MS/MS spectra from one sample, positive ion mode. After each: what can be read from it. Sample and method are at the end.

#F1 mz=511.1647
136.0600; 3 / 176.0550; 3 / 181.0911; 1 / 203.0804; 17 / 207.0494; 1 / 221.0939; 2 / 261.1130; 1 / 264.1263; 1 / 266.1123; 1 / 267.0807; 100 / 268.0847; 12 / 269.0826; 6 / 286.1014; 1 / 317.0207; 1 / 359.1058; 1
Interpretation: Tentative composition C20H32N4NaO6S2+. Estimated probability 0.88. tR 34 s.

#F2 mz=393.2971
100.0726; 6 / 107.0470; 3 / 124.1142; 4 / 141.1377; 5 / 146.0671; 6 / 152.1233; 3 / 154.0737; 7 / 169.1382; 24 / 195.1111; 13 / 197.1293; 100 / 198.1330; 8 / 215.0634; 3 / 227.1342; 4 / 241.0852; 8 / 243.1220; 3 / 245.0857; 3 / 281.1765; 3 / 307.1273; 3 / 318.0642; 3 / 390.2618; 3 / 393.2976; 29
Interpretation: Tentative composition C22H42NaO4+. Another ion of the same compound would help confirm this. Estimated probability 0.66. tR 45 s.

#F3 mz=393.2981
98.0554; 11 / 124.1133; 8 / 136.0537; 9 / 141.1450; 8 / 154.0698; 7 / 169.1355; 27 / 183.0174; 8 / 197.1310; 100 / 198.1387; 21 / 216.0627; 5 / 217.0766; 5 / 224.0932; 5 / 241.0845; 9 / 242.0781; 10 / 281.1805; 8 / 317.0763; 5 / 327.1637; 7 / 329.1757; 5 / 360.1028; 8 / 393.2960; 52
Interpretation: Likely formula C22H42O4 ([M+Na]+, ion C22H42NaO4+). Another ion of the same compound would help confirm this. Estimated probability 0.74. tR 69 s.

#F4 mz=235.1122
103.0531; 9 "C8H7+" / 104.0561; 9 / 105.0732; 18 / 113.0418; 5 / 114.0422; 18 / 117.0637; 10 / 120.0824; 100 "C8H10N+" / 121.0774; 9 "C7H9N2+" / 134.0589; 13 "C8H8NO+" / 144.0777; 10 / 145.0793; 6 / 149.0433; 5 / 155.0563; 5 / 160.0799; 10 / 162.0592; 6 / 164.0645; 6 / 173.0739; 9 / 187.0843; 5 / 207.1134; 5 "C11H15N2O2+" / 219.1044; 6 / 233.1250; 5
Interpretation: Likely formula C12H14N2O3 ([M+H]+, ion C12H15N2O3+). This scan alone may not settle the call. Estimated probability 0.82. tR 72 s.
Ranked candidates for C12H14N2O3 [M+H]+: CYCLO(-PHE-SER), O=C1NC(Cc2ccccc2)C(=O)NC1CO 0.35; 6-benzyl-3-hydroxy-3-methylpiperazine-2,5-dione, CC1(O)NC(=O)C(Cc2ccccc2)NC1=O 0.05; other 0.60

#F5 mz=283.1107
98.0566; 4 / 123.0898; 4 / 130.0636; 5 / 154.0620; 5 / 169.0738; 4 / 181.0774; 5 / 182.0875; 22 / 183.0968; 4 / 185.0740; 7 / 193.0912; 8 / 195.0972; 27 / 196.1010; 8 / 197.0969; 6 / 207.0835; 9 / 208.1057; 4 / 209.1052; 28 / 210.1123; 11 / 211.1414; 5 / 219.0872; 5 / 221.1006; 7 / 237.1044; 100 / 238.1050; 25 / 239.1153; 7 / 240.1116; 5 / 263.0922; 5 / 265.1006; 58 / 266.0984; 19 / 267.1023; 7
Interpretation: Tentative composition C14H16N2NaO3+. Another ion of the same compound would help confirm this. tR 112 s.

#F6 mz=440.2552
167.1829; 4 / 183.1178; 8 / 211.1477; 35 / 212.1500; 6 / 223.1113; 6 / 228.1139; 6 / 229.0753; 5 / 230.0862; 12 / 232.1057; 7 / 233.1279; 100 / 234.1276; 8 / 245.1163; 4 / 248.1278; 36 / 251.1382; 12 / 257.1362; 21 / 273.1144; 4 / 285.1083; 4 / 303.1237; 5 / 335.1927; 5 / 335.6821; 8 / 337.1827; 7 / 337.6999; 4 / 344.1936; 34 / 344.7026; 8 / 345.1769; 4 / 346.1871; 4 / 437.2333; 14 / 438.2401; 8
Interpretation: Tentative formulas, best first: C25H34N3O4+ 0.09. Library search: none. tR 115 s.

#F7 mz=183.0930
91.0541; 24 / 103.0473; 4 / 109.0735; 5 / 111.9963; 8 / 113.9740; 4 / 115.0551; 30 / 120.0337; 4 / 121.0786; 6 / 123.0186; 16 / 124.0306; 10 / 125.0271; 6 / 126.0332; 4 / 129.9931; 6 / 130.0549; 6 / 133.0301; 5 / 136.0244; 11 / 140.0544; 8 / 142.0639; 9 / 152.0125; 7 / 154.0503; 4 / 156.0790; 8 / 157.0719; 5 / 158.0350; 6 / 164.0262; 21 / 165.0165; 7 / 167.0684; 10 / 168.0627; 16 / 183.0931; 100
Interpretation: Composition C12H11N2+; not identified further. This scan alone may not settle the call. tR 125 s.

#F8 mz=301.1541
94.0677; 4 / 118.0652; 5 "C8H8N+" / 119.0814; 5 "C4H11N2O2+" / 120.0753; 4 / 121.0628; 5 "C3H9N2O3+" / 122.0836; 5 / 130.0655; 100 "C9H8N+" / 131.0660; 11 / 142.0707; 4 / 143.0761; 4 / 163.0727; 10 / 171.1067; 5 / 177.1245; 6 / 194.0106; 7 / 195.1100; 4 / 201.1305; 5 / 219.1388; 5 "C14H19O2+" / 229.1297; 7 / 230.0293; 11 / 238.0917; 11 / 241.1334; 4 "C15H17N2O+" / 246.1507; 8 "C15H20NO2+" / 247.1330; 12 "C15H19O3+" / 248.0471; 6 / 248.1294; 7 "C14H18NO3+" / 255.1553; 4 / 264.1645; 7 / 267.1516; 4
Interpretation: Likely formula C17H20N2O3 ([M+H]+, ion C17H21N2O3+). Estimated probability 0.76. tR 166 s.

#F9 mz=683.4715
247.0923; 2 / 295.1704; 1 / 318.1625; 1 / 326.1128; 1 / 335.2037; 1 / 351.2141; 14 / 352.2148; 3 / 353.2322; 100 / 354.2356; 24 / 355.2356; 4 / 369.1954; 5 "C19H29O7+" / 371.2135; 2 / 387.2012; 3 / 391.1969; 1 / 397.2444; 2 / 491.2971; 2 / 613.4001; 1
Interpretation: Tentative composition C36H68NaO10+. Estimated probability 0.52. tR 215 s.

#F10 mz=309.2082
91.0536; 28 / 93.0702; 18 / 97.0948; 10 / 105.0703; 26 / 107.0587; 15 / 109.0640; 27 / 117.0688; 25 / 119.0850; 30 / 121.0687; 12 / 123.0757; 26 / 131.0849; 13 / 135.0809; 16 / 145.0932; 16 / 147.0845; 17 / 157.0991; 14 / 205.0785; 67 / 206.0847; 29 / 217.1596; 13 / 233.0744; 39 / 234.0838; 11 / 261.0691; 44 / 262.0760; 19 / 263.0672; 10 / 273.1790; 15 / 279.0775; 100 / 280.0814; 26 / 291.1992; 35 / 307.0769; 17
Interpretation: Tentative composition C18H29O4+. Some main peaks are unassigned, so the spectrum may be mixed. tR 241 s.

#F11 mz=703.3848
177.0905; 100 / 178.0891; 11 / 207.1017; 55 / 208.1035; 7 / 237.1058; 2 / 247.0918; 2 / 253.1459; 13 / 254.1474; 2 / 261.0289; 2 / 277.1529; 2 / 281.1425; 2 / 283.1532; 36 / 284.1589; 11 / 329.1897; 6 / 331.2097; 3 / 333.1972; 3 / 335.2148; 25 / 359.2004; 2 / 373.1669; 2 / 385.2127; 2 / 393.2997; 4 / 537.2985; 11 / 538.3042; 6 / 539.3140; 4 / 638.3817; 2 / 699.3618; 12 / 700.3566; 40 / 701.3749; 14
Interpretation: Tentative formulas, best first: C35H60O12P+ 0.09. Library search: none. tR 281 s.

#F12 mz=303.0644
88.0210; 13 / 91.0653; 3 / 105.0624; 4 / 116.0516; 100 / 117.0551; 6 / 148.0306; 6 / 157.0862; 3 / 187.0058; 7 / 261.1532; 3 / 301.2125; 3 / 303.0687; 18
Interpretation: No confident formula. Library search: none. tR 284 s.

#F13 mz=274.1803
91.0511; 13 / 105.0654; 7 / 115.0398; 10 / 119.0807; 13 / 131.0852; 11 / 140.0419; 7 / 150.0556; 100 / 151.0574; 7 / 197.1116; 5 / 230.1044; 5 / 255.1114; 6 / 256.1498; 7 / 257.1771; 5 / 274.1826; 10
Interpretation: Tentative formulas, best first: C17H24NO2+ 0.13. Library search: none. tR 295 s.

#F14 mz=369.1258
91.0540; 8 "C7H7+" / 101.0570; 3 / 107.0462; 2 / 111.0406; 1 / 165.0701; 9 "C13H9+" / 166.0775; 11 / 167.0789; 3 / 178.0729; 2 / 179.0885; 2 / 181.0975; 1 / 189.0313; 1 "C7H10O4P+" / 196.0872; 3 / 241.0993; 2 / 243.0584; 10 / 244.0604; 2 / 255.1048; 1 / 256.1202; 9 / 257.1309; 2 "C20H17+" / 261.0668; 16 "C14H14O3P+" / 262.0743; 2 / 279.0781; 12 / 280.0848; 2 / 309.2091; 3 / 324.3258; 3 / 325.3329; 3 / 351.1036; 2 / 352.1175; 2 / 369.1247; 100 "precursor"
Interpretation: Likely formula C21H21O4P ([M+H]+, ion C21H22O4P+). Likely class: Organic phosphoric acids and derivatives. Estimated probability 0.94. tR 373 s.
Ranked candidates for C21H21O4P [M+H]+: Tri-o-tolyl phosphate, Cc1ccccc1OP(=O)(Oc1ccccc1C)Oc1ccccc1C 0.21; Tris(4-methylphenyl) phosphate, Cc1ccc(OP(=O)(Oc2ccc(C)cc2)Oc2ccc(C)cc2)cc1 0.15; Tri-m-Tolyl Phosphate, Cc1cccc(OP(=O)(Oc2cccc(C)c2)Oc2cccc(C)c2)c1 0.11; Cc1ccc(OP(=O)(Oc2cccc(C)c2)Oc2cccc(C)c2)cc1 0.03; other 0.50

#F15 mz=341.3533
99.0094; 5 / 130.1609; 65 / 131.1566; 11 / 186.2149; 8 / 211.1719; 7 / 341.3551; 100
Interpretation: Low-mass fragments fit 130.1609 C8H20N+, 99.0094 C4H3O3+. Tentative formulas, best first: C21H45N2O+ 0.15. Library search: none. tR 459 s.

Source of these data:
Instrument: micrOTOF-Q II
Study design: Marine actinomycete strains were grown alone and in co-culture, with lomovitacin-C and lymphostin standards and media controls, to study antibiotic production by microbial interactions. Runs were acquired on a micrOTOF-Q II.
Run details: run type: medium control
Project: Marine Actinos including LomC and Lym standards
Tags: marine actinomycetes, antibiotics, microbial coculture
Repository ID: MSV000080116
